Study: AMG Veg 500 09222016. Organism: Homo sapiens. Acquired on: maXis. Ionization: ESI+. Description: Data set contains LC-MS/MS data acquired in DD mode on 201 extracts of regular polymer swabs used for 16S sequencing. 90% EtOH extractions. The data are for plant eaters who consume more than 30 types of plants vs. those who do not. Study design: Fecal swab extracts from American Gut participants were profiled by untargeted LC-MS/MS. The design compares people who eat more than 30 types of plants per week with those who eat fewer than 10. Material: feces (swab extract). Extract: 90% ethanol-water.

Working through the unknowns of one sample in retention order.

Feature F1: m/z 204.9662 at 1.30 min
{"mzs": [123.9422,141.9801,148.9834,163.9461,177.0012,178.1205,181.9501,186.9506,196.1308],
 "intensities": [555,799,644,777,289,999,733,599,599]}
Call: Likely inorganic or metal-containing ion. (p = 0.65)

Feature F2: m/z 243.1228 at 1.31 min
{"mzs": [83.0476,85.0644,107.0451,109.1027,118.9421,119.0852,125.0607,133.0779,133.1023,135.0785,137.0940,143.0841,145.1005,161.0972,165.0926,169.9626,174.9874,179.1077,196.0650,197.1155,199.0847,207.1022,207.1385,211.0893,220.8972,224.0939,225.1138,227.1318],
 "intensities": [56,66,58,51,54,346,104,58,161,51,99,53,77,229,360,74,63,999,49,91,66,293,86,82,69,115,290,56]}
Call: Tentative composition C12H19O5+. This scan alone may not settle the call.

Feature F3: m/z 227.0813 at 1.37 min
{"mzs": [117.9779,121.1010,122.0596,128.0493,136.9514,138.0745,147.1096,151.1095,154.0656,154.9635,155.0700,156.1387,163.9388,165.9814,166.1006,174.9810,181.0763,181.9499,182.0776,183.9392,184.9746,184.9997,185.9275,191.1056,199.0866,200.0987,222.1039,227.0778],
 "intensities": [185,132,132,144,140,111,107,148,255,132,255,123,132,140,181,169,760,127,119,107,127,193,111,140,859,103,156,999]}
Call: Mass differences fit CO to 199.0866, CH2O2 to 181.0763. Fragments with one fitting formula: 128.0493 C9H6N+, 121.1010 C9H13+. Formula: undetermined. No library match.

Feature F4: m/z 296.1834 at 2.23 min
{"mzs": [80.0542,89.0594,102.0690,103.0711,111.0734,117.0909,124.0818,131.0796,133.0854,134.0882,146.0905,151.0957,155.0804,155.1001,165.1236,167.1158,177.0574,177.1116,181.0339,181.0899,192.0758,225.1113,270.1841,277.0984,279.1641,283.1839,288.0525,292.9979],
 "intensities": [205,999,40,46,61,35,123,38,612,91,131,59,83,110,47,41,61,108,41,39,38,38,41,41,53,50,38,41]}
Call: Fragments with one fitting formula: 133.0854 C6H13O3+, 89.0594 C4H9O2+. Formula: undetermined. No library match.

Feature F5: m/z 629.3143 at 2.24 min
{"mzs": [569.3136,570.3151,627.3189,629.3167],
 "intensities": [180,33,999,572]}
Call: Composition C26H54KO14+; not identified further. This ion alone may not settle the call. Much of the strong signal is not assigned to this ion.

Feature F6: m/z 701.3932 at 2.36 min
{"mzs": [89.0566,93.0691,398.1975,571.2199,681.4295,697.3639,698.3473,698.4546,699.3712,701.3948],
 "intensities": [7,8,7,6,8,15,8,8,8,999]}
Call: Composition C30H62NaO16+; not identified further. This ion alone may not settle the call.

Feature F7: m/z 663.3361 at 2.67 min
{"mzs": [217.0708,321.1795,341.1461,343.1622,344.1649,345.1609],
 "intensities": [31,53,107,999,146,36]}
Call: Tentative composition C34H48N4NaO8+. (p = 0.56).
Peak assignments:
- 343.1622 = C17H24N2NaO4+
- 341.1461 = C17H22N2NaO4+
- 321.1795 = C17H25N2O4+

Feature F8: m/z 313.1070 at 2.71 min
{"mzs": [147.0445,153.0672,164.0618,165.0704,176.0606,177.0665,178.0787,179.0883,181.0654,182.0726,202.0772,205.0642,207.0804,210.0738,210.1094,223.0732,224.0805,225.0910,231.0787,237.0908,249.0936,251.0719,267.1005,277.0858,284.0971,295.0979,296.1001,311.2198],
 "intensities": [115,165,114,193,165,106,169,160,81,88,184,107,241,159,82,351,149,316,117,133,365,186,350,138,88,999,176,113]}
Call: Ion C18H17O5+, likely [M+H]+ of C18H16O5; structure open.

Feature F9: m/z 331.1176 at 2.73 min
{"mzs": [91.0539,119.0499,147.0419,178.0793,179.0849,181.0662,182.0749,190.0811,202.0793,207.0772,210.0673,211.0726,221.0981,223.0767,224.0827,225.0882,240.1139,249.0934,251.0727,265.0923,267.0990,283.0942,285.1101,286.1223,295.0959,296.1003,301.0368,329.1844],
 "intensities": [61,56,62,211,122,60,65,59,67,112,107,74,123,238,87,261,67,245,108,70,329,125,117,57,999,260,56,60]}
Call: Composition C18H19O6+; not identified further.

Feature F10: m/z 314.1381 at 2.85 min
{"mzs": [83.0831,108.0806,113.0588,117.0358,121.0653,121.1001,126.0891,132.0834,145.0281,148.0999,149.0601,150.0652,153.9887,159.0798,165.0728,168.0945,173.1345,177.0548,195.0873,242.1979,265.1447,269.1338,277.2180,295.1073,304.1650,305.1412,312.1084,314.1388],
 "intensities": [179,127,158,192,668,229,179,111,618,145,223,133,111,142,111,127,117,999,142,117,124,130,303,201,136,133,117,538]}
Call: [M+H]+ of C18H19NO4: feruloyltyramine, COc1cc(C=CC(=O)NCCc2ccc(O)cc2)ccc1O, or an isomer much like it.

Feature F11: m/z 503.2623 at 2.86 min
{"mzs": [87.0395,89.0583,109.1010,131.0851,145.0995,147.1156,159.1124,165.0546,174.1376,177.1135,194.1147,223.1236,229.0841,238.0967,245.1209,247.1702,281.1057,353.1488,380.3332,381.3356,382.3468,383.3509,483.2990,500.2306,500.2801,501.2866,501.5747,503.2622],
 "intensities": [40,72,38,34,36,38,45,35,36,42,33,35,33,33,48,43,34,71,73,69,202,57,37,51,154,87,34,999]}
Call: Fragments with one fitting formula: 159.1124 C7H15N2O2+, 131.0851 C10H11+, 109.1010 C8H13+. Formula: undetermined. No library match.

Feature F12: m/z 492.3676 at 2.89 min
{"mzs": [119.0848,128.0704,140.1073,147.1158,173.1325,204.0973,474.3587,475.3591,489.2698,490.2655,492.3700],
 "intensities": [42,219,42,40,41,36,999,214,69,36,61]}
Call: Ion C29H50NO5+, likely [M+H]+ of C29H49NO5; structure open.

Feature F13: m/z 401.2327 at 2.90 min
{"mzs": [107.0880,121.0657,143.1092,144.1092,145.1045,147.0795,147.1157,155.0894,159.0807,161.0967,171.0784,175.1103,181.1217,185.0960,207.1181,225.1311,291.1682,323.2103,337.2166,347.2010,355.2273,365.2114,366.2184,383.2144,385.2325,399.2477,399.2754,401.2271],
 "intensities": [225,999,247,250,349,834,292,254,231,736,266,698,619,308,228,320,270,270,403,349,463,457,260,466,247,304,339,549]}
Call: Mass differences fit 2 H2O to 365.2114, CH2O2 to 355.2273, 3 H2O to 347.2010, CH2O2 + H2O to 337.2166. Formula: undetermined. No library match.

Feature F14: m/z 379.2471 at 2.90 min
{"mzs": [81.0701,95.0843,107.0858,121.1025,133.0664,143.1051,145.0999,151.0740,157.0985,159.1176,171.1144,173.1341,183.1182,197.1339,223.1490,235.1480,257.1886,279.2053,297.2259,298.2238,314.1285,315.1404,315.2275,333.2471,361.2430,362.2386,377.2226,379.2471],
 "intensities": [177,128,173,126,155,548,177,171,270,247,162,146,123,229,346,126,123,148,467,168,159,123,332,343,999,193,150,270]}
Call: Fragments with one fitting formula: 81.0701 C6H9+. Formula: undetermined. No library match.

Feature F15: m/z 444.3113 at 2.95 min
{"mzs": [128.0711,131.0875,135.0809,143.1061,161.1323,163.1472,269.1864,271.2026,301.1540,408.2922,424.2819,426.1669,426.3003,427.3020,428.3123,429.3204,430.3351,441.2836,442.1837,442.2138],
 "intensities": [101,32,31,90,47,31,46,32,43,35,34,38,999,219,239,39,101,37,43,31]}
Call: Mass differences fit H2O to 426.3003. Formula candidates: C27H42NO4+ 0.55. Under C27H42NO4+: fragments: 426.3003 C27H40NO3+, 161.1323 C12H17+, 143.1061 C8H15O2+, 128.0711 C6H10NO2+. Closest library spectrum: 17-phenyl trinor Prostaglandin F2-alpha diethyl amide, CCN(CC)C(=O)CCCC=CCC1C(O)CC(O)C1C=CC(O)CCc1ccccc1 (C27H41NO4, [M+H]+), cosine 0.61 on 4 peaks; too weak to name it.

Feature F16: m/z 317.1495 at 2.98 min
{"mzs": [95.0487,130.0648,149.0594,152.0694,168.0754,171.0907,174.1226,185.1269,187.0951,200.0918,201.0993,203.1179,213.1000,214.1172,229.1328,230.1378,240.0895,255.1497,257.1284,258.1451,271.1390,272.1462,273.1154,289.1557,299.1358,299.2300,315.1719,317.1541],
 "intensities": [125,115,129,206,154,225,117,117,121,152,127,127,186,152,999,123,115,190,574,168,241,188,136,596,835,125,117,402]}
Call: Ion C17H21N2O4+, likely [M+H]+ of C17H20N2O4; structure open.

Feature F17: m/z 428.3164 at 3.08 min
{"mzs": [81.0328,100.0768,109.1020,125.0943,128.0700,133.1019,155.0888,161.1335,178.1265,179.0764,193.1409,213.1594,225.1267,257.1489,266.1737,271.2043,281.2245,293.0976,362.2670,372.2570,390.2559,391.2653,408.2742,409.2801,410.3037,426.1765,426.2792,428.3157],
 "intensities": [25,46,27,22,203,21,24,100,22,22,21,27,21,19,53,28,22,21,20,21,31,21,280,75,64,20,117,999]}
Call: Fragments with one fitting formula: 128.0700 C6H10NO2+. Formula: undetermined. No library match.

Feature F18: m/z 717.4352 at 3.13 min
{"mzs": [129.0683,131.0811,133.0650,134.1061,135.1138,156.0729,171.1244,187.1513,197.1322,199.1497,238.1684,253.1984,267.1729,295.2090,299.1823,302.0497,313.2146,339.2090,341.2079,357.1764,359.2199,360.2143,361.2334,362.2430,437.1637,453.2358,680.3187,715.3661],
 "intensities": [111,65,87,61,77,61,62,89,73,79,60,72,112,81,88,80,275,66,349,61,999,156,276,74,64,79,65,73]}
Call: Tentative composition C44H61O8+. Class: Steroids and steroid derivatives. This ion alone may not settle the call. (p = 0.87).
Peak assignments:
- 359.2199 = C22H31O4+
- 339.2090 = C26H27+
- 313.2146 = C21H29O2+
- 267.1729 = C19H23O+
- 197.1322 = C15H17+
- 133.0650 = C9H9O+

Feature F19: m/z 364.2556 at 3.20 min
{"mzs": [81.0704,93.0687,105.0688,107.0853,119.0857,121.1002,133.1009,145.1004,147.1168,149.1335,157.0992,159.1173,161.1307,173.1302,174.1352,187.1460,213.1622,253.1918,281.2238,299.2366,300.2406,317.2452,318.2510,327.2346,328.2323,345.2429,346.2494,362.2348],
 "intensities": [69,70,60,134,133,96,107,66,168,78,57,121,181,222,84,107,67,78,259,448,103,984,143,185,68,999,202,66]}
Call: Composition C22H35O4+; not identified further. The selected precursor is its M+1 isotope peak.
